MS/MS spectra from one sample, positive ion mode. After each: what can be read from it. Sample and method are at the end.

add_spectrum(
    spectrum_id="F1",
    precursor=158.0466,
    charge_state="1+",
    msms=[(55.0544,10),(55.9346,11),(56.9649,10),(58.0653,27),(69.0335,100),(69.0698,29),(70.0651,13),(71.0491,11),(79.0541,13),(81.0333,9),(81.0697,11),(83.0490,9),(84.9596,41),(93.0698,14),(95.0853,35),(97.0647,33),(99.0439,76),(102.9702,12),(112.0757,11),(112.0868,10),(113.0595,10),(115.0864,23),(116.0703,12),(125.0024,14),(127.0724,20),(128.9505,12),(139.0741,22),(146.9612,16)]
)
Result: Small ions: 83.0490 C5H7O+, 81.0697 C6H9+, 81.0333 C5H5O+, 79.0541 C6H7+, 71.0491 C4H7O+, 70.0651 C4H8N+, 69.0698 C5H9+, 69.0335 C4H5O+, 55.0544 C4H7+. Formula: undetermined. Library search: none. RT 22 s.

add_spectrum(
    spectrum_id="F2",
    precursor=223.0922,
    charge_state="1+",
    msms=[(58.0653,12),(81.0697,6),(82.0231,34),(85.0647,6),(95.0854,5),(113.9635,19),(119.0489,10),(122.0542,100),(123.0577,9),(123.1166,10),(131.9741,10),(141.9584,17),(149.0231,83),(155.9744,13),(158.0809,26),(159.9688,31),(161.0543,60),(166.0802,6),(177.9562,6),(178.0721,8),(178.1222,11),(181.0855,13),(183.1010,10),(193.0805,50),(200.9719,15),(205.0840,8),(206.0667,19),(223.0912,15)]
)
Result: Neutral losses: NH3 to 206.0667. Small ions: 158.0809 C7H12NO3+, 123.1166 C9H15+, 95.0854 C7H11+, 85.0647 C5H9O+, 81.0697 C6H9+, 58.0653 C3H8N+. Formula: undetermined. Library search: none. RT 28 s.

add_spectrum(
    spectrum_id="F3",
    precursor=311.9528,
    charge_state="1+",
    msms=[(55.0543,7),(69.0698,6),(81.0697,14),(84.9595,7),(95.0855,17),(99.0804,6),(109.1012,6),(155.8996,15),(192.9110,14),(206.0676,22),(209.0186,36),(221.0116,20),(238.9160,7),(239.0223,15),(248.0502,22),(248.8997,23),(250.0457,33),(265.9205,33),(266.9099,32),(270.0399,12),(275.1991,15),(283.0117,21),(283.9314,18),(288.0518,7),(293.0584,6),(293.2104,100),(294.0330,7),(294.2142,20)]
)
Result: Small ions: 109.1012 C8H13+, 99.0804 C6H11O+, 95.0855 C7H11+, 81.0697 C6H9+, 69.0698 C5H9+, 55.0543 C4H7+. Formula: undetermined. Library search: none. RT 96 s.

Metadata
Organism or sample type: Alternaria
Instrument: Q Exactive
Sample: extract: ethyl acetate; method: C18 reverse phase, positive ESI, Q Exactive; time: 3 weeks; material: fungal culture extract
Title: Chemical and Genetic Fungal Diversity
Tags: LCMS, ALTERNARIA
Repository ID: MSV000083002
